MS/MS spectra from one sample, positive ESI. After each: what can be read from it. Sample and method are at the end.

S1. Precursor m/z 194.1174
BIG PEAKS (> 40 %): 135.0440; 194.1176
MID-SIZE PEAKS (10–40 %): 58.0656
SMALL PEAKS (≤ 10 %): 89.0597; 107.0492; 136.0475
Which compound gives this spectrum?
[M]+ of C11H16NO2; best candidate, uncertain: (4-carboxyphenyl)methyl-trimethylazanium, C[N+](C)(C)Cc1ccc(C(=O)O)cc1. Retention time: 269 s.
Peaks:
  m/z 194.1176 C11H16NO2+ precursor
  m/z 135.0440 C8H7O2+
  m/z 107.0492 C7H7O+
  m/z 58.0656 C3H8N+
Structure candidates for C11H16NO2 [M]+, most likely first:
  (4-carboxyphenyl)methyl-trimethylazanium, C[N+](C)(C)Cc1ccc(C(=O)O)cc1, p=58%
  (3-carboxyphenyl)methyl-trimethylazanium, C[N+](C)(C)Cc1cccc(C(=O)O)c1, p=6%
  other, p=36%

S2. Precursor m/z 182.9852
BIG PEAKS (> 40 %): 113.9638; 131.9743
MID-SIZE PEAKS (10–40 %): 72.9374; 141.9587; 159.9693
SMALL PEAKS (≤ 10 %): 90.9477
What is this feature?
Likely inorganic or metal-containing ion. Retention time: 285 s.

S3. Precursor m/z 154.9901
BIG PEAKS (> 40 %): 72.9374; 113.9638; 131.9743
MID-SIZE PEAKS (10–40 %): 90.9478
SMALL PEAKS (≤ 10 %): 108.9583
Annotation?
Likely inorganic or metal-containing ion. Retention time: 273 s.

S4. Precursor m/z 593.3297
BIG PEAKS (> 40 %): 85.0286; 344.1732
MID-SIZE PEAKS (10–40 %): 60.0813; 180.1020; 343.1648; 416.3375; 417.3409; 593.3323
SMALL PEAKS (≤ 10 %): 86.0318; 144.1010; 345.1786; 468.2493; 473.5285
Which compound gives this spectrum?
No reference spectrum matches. Formula: undetermined. Low-mass fragments fit 85.0286 C4H5O2+, 60.0813 C3H10N+. Retention time: 267 s.

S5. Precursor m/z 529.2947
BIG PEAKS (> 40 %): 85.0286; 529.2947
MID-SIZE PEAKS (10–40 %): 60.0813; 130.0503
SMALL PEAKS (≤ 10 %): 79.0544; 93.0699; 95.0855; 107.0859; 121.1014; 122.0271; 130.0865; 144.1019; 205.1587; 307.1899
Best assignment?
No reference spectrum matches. Tentative formulas, best first: C26H45N2O7S+, score 0.45. Low-mass fragments fit 144.1019 C7H14NO2+, 130.0503 C5H8NO3+, 121.1014 C9H13+, 93.0699 C7H9+, 85.0286 C4H5O2+, 60.0813 C3H10N+. Retention time: 281 s.

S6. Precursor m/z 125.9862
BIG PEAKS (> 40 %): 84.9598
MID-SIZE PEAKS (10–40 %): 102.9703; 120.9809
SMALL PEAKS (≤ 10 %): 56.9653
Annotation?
Likely calcium adduct ion: CaC3H4NO2+. Retention time: 284 s.

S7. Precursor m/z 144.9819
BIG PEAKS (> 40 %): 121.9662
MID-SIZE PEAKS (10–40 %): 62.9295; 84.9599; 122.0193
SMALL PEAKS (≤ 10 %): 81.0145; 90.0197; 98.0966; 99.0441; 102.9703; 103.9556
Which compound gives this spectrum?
Likely inorganic or metal-containing ion. Retention time: 279 s.

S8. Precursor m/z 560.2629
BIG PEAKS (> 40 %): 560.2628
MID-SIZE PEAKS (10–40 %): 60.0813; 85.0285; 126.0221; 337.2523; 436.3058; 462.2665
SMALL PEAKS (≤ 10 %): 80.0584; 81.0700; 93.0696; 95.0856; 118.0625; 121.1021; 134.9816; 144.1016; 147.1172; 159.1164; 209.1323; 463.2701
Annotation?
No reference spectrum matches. Formula: undetermined. Low-mass fragments fit 159.1164 C12H15+, 147.1172 C11H15+, 95.0856 C7H11+, 93.0696 C7H9+, 85.0285 C4H5O2+, 81.0700 C6H9+, 60.0813 C3H10N+. Retention time: 266 s.

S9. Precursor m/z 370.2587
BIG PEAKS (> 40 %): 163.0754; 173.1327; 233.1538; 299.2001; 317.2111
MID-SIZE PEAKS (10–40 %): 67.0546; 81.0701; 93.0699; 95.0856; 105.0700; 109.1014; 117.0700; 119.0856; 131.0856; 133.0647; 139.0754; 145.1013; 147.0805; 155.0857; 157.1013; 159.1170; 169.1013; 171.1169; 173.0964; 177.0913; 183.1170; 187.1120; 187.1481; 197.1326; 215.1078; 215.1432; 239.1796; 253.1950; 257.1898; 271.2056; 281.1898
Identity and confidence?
The ion is C20H36NO5+. Retention time: 275 s.
Peaks:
  m/z 317.2111 C20H29O3+
  m/z 299.2001 C20H27O2+
  m/z 281.1898 C20H25O+
  m/z 271.2056 C19H27O+
  m/z 257.1898 C18H25O+
  m/z 253.1950 C19H25+
  m/z 239.1796 C18H23+
  m/z 197.1326 C15H17+
  m/z 187.1481 C14H19+
  m/z 187.1120 C13H15O+
  m/z 183.1170 C14H15+
  m/z 177.0913 C11H13O2+
  m/z 173.1327 C13H17+
  m/z 173.0964 C12H13O+
  m/z 171.1169 C13H15+
  m/z 169.1013 C13H13+
  m/z 163.0754 C10H11O2+
  m/z 159.1170 C12H15+
  m/z 157.1013 C12H13+
  m/z 155.0857 C12H11+
  m/z 147.0805 C10H11O+
  m/z 145.1013 C11H13+
  m/z 139.0754 C8H11O2+
  m/z 133.0647 C9H9O+
  m/z 131.0856 C10H11+
  m/z 119.0856 C9H11+
  m/z 117.0700 C9H9+
  m/z 109.1014 C8H13+
  m/z 105.0700 C8H9+
  m/z 95.0856 C7H11+
  m/z 93.0699 C7H9+
  m/z 81.0701 C6H9+
  m/z 67.0546 C5H7+

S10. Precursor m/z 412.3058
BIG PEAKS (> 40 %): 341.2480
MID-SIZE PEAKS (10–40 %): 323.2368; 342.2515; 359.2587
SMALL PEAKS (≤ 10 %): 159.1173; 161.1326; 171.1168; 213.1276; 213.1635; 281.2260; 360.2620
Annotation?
[M+NH4]+ of C23H38O5; best candidate, uncertain: Norcholic acid, CC(CC(=O)O)C1CCC2C3C(O)CC4CC(O)CCC4(C)C3CC(O)C12C. Retention time: 273 s.
Peaks:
  m/z 359.2587 C23H35O3+
  m/z 341.2480 C23H33O2+
  m/z 323.2368 C23H31O+
  m/z 281.2260 C21H29+
  m/z 213.1635 C16H21+
  m/z 213.1276 C15H17O+
  m/z 171.1168 C13H15+
  m/z 161.1326 C12H17+
  m/z 159.1173 C12H15+
Structure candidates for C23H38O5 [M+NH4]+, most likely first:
  Norcholic acid, CC(CC(=O)O)C1CCC2C3C(O)CC4CC(O)CCC4(C)C3CC(O)C12C, p=53%
  CC(CCC(=O)O)C1CCC2C1C(O)CC1C2C(O)CC2CC(O)CCC21C, p=8%
  CC(CCC(=O)O)C1CCC2C3C(O)CC4CC(O)CCC4C3CC(O)C12C, p=5%
  Noravicholic acid, CC(CC(=O)O)C1C(O)CC2C3C(O)CC4CC(O)CCC4(C)C3CCC21C, p=4%
  CC(CCC(=O)O)C1C(O)CC2C1CCC1C2C(O)CC2CC(O)CCC21C, p=4%
  other, p=26%

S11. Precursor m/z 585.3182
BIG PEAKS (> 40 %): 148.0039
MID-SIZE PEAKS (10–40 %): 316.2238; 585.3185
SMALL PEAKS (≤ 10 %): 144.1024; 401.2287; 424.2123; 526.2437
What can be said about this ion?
Ion formula probably C27H50N2NaO8S+. Retention time: 276 s.
Peaks:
  m/z 585.3185 C27H50N2NaO8S+ precursor
  m/z 526.2437 C24H41NNaO8S+
  m/z 424.2123 C20H35NNaO5S+
  m/z 316.2238 C18H31NNaO2+
  m/z 144.1024 C7H14NO2+
Structure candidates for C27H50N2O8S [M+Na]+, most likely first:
  C[N+](C)(C)CC(CC(=O)[O-])OC(=O)CCCCCCCC=CCCCCCCCC(=O)NCCS(=O)(=O)O (in silico), p=15%
  other, p=85%

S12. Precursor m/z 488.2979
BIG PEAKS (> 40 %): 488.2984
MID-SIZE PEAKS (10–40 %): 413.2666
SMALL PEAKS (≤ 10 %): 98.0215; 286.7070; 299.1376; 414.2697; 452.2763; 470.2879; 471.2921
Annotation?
[M+Na]+ of C26H43NO6; probably glycocholic acid, CC(CCC(=O)NCC(=O)O)C1CCC2C3C(O)CC4CC(O)CCC4(C)C3CC(O)C12C or a near isomer. Class: Steroids and steroid derivatives. Retention time: 269 s.
Peaks:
  m/z 488.2984 C26H43NNaO6+ precursor
  m/z 470.2879 C26H41NNaO5+
  m/z 413.2666 C24H38NaO4+
  m/z 98.0215 C2H5NNaO2+
Structure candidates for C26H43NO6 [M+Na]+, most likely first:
  glycocholic acid, CC(CCC(=O)NCC(=O)O)C1CCC2C3C(O)CC4CC(O)CCC4(C)C3CC(O)C12C, p=38%
  CC(CCC(=O)NCC(=O)O)C1CCC2C3CC(O)C4CC(O)CCC4(C)C3CC(O)C12C, p=11%
  CC(CCC(=O)NCC(=O)O)C1CCC2C3(O)CCC4CC(O)CCC4(C)C3CC(O)C12C, p=5%
  other, p=46%

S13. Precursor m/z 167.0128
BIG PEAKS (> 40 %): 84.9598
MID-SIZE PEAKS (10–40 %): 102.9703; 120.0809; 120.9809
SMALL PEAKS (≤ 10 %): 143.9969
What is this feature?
Likely calcium adduct ion: CaC5H7N2O2+. Retention time: 282 s.

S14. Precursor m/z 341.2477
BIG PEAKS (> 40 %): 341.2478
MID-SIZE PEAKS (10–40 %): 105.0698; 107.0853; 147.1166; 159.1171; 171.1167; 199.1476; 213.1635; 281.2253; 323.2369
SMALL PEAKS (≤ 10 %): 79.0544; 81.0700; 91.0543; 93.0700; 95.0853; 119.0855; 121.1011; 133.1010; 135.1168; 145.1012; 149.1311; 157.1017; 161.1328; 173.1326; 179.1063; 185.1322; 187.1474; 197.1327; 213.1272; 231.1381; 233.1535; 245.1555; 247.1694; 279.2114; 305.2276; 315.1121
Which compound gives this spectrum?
Likely formula C23H36O4 ([M+H-2H2O]+, ion C23H33O2+). Class: Steroids and steroid derivatives. Retention time: 274 s.
Peaks:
  m/z 341.2478 C23H33O2+ precursor
  m/z 323.2369 C23H31O+
  m/z 305.2276 C23H29+
  m/z 279.2114 C21H27+
  m/z 247.1694 C16H23O2+
  m/z 233.1535 C15H21O2+
  m/z 231.1381 C15H19O2+
  m/z 213.1635 C16H21+
  m/z 213.1272 C15H17O+
  m/z 199.1476 C15H19+
  m/z 197.1327 C15H17+
  m/z 187.1474 C14H19+
  m/z 185.1322 C14H17+
  m/z 179.1063 C11H15O2+
  m/z 173.1326 C13H17+
  m/z 171.1167 C13H15+
  m/z 161.1328 C12H17+
  m/z 159.1171 C12H15+
  m/z 157.1017 C12H13+
  m/z 147.1166 C11H15+
  m/z 145.1012 C11H13+
  m/z 135.1168 C10H15+
  m/z 133.1010 C10H13+
  m/z 121.1011 C9H13+
  m/z 119.0855 C9H11+
  m/z 107.0853 C8H11+
  m/z 105.0698 C8H9+
  m/z 95.0853 C7H11+
  m/z 93.0700 C7H9+
  m/z 91.0543 C7H7+
  m/z 81.0700 C6H9+
  m/z 79.0544 C6H7+
Structure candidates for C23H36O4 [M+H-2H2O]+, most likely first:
  CC(CC(=O)O)C1CCC2C3C=CC4CC(O)CCC4(C)C3CC(O)C12C, p=8%
  CC(CC(=O)O)C1C=CC2C3C(O)CC4CC(O)CCC4(C)C3CCC12C (in silico), p=3%
  other, p=89%

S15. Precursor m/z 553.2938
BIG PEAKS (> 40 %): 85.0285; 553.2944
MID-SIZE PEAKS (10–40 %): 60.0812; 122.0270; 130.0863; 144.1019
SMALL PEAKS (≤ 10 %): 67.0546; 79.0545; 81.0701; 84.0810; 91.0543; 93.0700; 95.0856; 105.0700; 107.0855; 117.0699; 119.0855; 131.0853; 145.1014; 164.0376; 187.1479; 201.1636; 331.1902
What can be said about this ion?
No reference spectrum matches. Tentative formulas, best first: C28H45N2O7S+, score 0.43. Low-mass fragments fit 145.1014 C11H13+, 144.1019 C7H14NO2+, 131.0853 C10H11+, 130.0863 C6H12NO2+, 119.0855 C9H11+, 117.0699 C9H9+, 105.0700 C8H9+, 95.0856 C7H11+, 93.0700 C7H9+, 91.0543 C7H7+, 85.0285 C4H5O2+, 84.0810 C5H10N+, 81.0701 C6H9+, 79.0545 C6H7+, 67.0546 C5H7+, 60.0812 C3H10N+. Retention time: 282 s.
